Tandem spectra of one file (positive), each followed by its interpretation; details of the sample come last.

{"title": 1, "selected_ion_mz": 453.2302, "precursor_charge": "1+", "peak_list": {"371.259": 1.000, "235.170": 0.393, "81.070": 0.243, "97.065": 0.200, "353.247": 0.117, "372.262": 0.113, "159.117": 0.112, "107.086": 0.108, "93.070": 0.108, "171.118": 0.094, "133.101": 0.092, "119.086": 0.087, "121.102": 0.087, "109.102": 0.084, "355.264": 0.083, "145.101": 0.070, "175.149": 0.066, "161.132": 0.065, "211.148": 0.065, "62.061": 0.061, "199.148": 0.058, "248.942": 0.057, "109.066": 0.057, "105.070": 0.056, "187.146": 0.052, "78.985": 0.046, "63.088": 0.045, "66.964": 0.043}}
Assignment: Formula candidates: C24H37O6S+ (score 0.33, explains 88%). Low-mass fragments fit 161.132 C12H17+, 159.117 C12H15+, 145.101 C11H13+, 133.101 C10H13+, 121.102 C9H13+, 119.086 C9H11+, 109.102 C8H13+, 109.066 C7H9O+, 107.086 C8H11+, 105.070 C8H9+, 97.065 C6H9O+, 93.070 C7H9+, 81.070 C6H9+, 62.061 C2H8NO+. Retention time: 4.4 min.

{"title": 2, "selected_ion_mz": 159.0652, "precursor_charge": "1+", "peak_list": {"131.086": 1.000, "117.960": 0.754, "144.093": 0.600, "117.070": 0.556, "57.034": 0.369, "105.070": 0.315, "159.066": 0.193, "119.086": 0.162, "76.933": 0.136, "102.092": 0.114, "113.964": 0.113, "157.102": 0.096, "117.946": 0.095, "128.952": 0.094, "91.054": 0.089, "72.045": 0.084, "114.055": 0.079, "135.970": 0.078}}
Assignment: Ion formula probably C7H11O4+. This scan alone may not settle the call. Retention time: 4.5 min.

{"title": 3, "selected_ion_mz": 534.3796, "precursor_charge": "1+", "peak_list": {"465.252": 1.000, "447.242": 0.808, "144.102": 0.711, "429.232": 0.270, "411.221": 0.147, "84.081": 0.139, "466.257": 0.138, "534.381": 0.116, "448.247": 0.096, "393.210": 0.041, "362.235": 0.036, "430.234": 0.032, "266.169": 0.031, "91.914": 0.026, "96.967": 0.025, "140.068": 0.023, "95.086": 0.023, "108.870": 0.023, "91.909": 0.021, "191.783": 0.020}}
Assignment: Low-mass fragments fit 144.102 C7H14NO2+, 84.081 C5H10N+. Retention time: 4.5 min.

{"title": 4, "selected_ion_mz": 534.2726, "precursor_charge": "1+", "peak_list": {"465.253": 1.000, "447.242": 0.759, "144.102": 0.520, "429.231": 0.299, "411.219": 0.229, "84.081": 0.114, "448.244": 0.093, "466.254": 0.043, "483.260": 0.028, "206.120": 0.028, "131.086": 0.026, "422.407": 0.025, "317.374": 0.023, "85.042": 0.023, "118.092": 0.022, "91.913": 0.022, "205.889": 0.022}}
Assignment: Low-mass fragments fit 144.102 C7H14NO2+, 84.081 C5H10N+. Retention time: 4.5 min.

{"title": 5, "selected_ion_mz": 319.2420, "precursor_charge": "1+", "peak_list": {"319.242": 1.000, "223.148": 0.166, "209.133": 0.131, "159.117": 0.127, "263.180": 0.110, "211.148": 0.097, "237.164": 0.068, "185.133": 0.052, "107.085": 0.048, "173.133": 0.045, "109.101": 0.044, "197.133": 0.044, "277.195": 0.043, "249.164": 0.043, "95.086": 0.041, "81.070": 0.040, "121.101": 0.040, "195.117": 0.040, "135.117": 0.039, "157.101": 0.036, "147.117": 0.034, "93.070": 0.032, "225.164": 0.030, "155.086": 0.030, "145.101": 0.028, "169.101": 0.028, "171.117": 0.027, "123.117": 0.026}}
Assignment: Ion formula probably C24H31+. (p = 0.77). Retention time: 4.5 min.
Peak formulas, by exact mass: 81.070 C6H9+; 93.070 C7H9+; 95.086 C7H11+; 107.085 C8H11+; 109.101 C8H13+; 121.101 C9H13+; 123.117 C9H15+; 135.117 C10H15+; 145.101 C11H13+; 147.117 C11H15+; 155.086 C12H11+; 157.101 C12H13+; 159.117 C12H15+; 169.101 C13H13+; 171.117 C13H15+; 173.133 C13H17+; 185.133 C14H17+; 195.117 C15H15+; 197.133 C15H17+; 209.133 C16H17+; 211.148 C16H19+; 223.148 C17H19+ loss of C7H12; 225.164 C17H21+ loss of C7H10; 237.164 C18H21+ loss of C6H10; 249.164 C19H21+ loss of C5H10; 263.180 C20H23+ loss of C4H8; 277.195 C21H25+ loss of C3H6; 319.242 C24H31+ (precursor)

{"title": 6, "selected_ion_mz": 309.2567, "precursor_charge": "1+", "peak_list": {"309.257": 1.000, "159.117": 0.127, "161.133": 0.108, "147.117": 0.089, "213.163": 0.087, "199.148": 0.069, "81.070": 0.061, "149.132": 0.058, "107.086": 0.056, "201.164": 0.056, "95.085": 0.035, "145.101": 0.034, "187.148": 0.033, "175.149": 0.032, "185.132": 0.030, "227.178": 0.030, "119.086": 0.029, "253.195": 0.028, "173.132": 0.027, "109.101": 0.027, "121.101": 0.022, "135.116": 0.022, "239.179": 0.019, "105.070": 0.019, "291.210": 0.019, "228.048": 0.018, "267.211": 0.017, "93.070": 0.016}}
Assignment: Ion formula probably C23H33+. Another ion of the same compound would help confirm this. (p = 0.81). Retention time: 4.5 min.
Peak formulas, by exact mass: 81.070 C6H9+; 93.070 C7H9+; 95.085 C7H11+; 105.070 C8H9+; 107.086 C8H11+; 109.101 C8H13+; 119.086 C9H11+; 121.101 C9H13+; 135.116 C10H15+; 145.101 C11H13+; 147.117 C11H15+; 149.132 C11H17+; 159.117 C12H15+; 161.133 C12H17+; 173.132 C13H17+; 175.149 C13H19+; 185.132 C14H17+; 187.148 C14H19+; 199.148 C15H19+; 201.164 C15H21+; 213.163 C16H21+ loss of C7H12; 239.179 C18H23+ loss of C5H10; 253.195 C19H25+ loss of C4H8; 267.211 C20H27+ loss of C3H6; 309.257 C23H33+ (precursor)

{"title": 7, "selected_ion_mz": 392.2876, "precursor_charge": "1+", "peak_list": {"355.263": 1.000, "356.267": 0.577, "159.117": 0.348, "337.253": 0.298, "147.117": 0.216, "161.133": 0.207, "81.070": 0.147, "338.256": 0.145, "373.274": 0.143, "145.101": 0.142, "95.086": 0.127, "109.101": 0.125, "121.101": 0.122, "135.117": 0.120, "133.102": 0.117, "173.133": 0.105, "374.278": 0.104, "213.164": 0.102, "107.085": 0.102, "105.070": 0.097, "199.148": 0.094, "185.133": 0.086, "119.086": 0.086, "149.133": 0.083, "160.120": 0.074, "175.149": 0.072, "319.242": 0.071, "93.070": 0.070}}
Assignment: C24H39O4+; most likely C24H38O4 as [M+H]+. No structure assigned. Class: Steroids and steroid derivatives. What was isolated is the M+1 isotope of that ion. (p = 0.76). Retention time: 4.5 min.

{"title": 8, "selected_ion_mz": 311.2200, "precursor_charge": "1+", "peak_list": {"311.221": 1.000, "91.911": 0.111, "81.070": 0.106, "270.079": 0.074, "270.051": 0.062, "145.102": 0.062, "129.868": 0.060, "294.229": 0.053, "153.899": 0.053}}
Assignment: Ion formula probably C18H31O4+. This scan alone may not settle the call. Retention time: 4.5 min.

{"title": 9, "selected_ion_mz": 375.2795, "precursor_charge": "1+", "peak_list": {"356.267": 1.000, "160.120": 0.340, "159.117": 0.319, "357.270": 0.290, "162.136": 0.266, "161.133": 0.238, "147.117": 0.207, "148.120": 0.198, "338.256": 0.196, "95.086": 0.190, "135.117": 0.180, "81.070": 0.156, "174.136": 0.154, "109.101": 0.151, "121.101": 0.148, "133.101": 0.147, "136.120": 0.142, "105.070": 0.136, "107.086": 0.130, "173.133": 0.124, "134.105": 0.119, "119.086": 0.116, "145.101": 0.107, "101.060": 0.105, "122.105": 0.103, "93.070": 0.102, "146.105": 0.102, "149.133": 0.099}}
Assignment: Low-mass fragments fit 173.133 C13H17+, 161.133 C12H17+, 159.117 C12H15+, 149.133 C11H17+, 147.117 C11H15+, 145.101 C11H13+, 135.117 C10H15+, 133.101 C10H13+, 121.101 C9H13+, 119.086 C9H11+, 109.101 C8H13+, 107.086 C8H11+, 105.070 C8H9+, 101.060 C5H9O2+, 95.086 C7H11+, 93.070 C7H9+, 81.070 C6H9+. Retention time: 4.6 min.

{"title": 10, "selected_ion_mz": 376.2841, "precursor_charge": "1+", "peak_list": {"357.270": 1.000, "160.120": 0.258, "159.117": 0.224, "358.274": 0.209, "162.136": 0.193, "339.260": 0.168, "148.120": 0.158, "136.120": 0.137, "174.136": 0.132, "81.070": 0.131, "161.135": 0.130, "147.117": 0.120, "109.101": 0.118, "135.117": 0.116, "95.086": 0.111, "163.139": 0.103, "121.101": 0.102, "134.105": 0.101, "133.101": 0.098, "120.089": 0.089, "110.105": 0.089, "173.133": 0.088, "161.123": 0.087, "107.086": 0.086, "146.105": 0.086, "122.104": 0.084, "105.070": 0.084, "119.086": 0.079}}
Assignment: Ion formula probably C23H38NO3+. Much of the strong signal is not assigned to this ion. Retention time: 4.6 min.

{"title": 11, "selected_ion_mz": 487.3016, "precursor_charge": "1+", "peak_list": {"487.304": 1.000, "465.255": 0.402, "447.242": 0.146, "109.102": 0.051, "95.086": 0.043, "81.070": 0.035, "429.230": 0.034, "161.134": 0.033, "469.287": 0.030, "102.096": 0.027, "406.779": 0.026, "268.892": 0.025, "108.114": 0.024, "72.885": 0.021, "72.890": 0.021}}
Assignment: Ion formula probably C27H44NaO6+. This scan alone may not settle the call. Retention time: 4.6 min.

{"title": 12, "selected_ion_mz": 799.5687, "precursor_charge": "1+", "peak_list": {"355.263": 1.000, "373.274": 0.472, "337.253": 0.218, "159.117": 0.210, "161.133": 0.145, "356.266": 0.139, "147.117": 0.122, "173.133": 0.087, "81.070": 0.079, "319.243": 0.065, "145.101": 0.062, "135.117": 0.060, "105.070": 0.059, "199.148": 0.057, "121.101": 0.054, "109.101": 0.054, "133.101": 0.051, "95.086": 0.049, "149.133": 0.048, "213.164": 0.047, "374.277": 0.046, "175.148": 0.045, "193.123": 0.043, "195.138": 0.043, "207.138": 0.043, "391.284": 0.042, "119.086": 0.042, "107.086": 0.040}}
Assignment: Low-mass fragments fit 173.133 C13H17+, 161.133 C12H17+, 159.117 C12H15+, 147.117 C11H15+, 145.101 C11H13+, 135.117 C10H15+, 133.101 C10H13+, 121.101 C9H13+, 109.101 C8H13+, 105.070 C8H9+, 81.070 C6H9+. Retention time: 4.6 min.

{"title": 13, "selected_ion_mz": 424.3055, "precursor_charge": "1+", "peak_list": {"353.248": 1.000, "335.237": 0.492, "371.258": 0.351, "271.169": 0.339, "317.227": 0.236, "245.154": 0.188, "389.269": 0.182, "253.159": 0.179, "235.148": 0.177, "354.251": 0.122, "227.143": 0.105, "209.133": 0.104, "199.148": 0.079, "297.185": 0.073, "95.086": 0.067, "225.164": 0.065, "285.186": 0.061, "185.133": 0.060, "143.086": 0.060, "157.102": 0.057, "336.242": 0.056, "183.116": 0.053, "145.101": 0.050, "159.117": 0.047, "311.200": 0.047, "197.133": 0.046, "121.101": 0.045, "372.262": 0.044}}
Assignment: Tentatively 7-Ketodeoxycholic acid, CC(CCC(=O)O)C1CCC2C3C(=O)CC4CC(O)CCC4(C)C3CC(O)C12C (C24H38O5, [M+NH4]+). Class: Steroids and steroid derivatives. (p = 0.67). Retention time: 4.6 min.
Peak formulas, by exact mass: 95.086 C7H11+; 121.101 C9H13+; 143.086 C11H11+; 145.101 C11H13+; 157.102 C12H13+; 159.117 C12H15+; 183.116 C14H15+; 185.133 C14H17+; 197.133 C15H17+; 199.148 C15H19+; 209.133 C16H17+; 225.164 C17H21+; 227.143 C16H19O+; 311.200 C21H27O2+; 335.237 C24H31O+ loss of H11NO4; 353.248 C24H33O2+ loss of H9NO3; 371.258 C24H35O3+ loss of 2 H2O + NH3; 389.269 C24H37O4+ loss of H2O + NH3
Possible structures for C24H38O5 [M+NH4]+ (probability): 7-Ketodeoxycholic acid, CC(CCC(=O)O)C1CCC2C3C(=O)CC4CC(O)CCC4(C)C3CC(O)C12C, p=67%; other, p=33%

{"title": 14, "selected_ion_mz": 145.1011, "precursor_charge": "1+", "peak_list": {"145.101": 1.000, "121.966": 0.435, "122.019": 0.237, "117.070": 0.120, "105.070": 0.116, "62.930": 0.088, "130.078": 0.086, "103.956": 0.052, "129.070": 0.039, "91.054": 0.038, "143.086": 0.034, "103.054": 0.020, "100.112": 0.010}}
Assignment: Ion formula C11H13+; adduct and structure open. This scan alone may not settle the call. Retention time: 4.6 min.

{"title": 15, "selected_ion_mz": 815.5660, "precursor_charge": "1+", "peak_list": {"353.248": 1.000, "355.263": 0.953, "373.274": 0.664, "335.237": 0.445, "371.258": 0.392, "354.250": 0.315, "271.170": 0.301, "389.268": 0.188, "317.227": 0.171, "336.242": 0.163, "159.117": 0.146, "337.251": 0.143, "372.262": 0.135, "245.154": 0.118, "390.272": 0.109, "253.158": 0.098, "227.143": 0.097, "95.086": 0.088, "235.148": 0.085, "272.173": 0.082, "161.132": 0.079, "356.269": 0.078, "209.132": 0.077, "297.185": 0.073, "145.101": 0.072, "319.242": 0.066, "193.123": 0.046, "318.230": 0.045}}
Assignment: Low-mass fragments fit 161.132 C12H17+, 159.117 C12H15+, 145.101 C11H13+, 95.086 C7H11+. Retention time: 4.6 min.

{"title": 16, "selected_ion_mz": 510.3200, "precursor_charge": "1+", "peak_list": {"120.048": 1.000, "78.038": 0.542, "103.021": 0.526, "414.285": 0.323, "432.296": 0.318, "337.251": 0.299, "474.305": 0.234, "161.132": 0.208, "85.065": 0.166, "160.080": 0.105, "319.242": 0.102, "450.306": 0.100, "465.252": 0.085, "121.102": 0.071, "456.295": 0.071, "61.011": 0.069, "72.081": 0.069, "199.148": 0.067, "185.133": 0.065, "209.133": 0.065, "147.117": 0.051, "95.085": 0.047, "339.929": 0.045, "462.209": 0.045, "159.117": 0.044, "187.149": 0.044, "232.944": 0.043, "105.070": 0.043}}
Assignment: Low-mass fragments fit 161.132 C12H17+, 147.117 C11H15+, 121.102 C9H13+, 85.065 C5H9O+, 72.081 C4H10N+. Retention time: 4.7 min.

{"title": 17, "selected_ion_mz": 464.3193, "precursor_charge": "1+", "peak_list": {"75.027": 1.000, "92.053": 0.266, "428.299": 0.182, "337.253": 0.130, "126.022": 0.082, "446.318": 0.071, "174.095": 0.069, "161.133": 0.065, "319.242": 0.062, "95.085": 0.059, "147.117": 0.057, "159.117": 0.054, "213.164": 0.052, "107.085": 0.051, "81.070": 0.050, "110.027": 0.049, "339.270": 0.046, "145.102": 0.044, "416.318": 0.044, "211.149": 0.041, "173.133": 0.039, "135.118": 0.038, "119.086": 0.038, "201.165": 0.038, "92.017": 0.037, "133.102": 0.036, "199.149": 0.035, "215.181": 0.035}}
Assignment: Tentatively CSCCNC(=O)CCC(C)C1CCC2C3C(O)CC4CC(O)CCC4(C)C3CC(O)C12C (C27H47NO4S, [M+H-H2O]+). Class: Steroids and steroid derivatives. (p = 0.56). Retention time: 4.7 min.
Peak formulas, by exact mass: 75.027 C3H7S+; 81.070 C6H9+; 92.053 C3H10NS+; 95.085 C7H11+; 107.085 C8H11+; 110.027 C2H8NO2S+; 126.022 C2H8NO3S+; 145.102 C11H13+; 147.117 C11H15+; 159.117 C12H15+; 161.133 C12H17+; 174.095 C8H16NOS+; 211.149 C16H19+; 213.164 C16H21+; 319.242 C24H31+; 337.253 C24H33O+; 339.270 C24H35O+; 416.318 C26H42NO3+ loss of CH4S; 428.299 C27H42NOS+ loss of 2 H2O
Possible structures for C27H47NO4S [M+H-H2O]+ (probability): CSCCNC(=O)CCC(C)C1CCC2C3C(O)CC4CC(O)CCC4(C)C3CC(O)C12C, p=56%; CSCCNC(=O)CCC(C)C1CCC2C3C(O)C(O)C4CC(O)CCC4(C)C3CCC12C, p=9%; other, p=35%

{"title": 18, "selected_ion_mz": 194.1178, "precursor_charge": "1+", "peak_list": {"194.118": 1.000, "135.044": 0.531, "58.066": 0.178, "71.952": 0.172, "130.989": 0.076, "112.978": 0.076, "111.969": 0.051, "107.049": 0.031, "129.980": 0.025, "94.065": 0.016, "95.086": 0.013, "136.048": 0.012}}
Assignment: C11H16NO2+; most likely C11H16NO2 as [M]+. No structure assigned. (p = 0.81). Retention time: 4.7 min.
Peak formulas, by exact mass: 58.066 C3H8N+; 107.049 C7H7O+ loss of C4H9NO; 135.044 C8H7O2+ loss of C3H9N; 194.118 C11H16NO2+ (precursor)
Possible structures for C11H16NO2 [M]+ (probability): (4-carboxyphenyl)methyl-trimethylazanium, C[N+](C)(C)Cc1ccc(C(=O)O)cc1, p=48%; (3-carboxyphenyl)methyl-trimethylazanium, C[N+](C)(C)Cc1cccc(C(=O)O)c1, p=3%; other, p=49%

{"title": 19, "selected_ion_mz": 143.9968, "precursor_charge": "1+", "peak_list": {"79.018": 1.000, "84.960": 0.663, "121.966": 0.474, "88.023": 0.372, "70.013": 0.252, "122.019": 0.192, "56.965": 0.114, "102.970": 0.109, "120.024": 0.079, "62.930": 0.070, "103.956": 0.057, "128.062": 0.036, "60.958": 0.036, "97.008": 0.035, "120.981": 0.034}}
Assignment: Reads as inorganic or metal-containing ion. This scan alone may not settle the call. (p = 0.78). Retention time: 4.8 min.

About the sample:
Species: Rattus norvegicus
MS platform: Q Exactive
Preparation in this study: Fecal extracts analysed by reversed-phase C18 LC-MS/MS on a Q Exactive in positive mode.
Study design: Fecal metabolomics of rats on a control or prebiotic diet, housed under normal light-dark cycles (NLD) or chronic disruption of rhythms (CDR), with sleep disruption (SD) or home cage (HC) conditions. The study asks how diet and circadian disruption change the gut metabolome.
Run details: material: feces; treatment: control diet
Title: ONR Primary - Rat - fecal
Tags: ONR, Stool, metabolomics, sleep, GNPS
Repository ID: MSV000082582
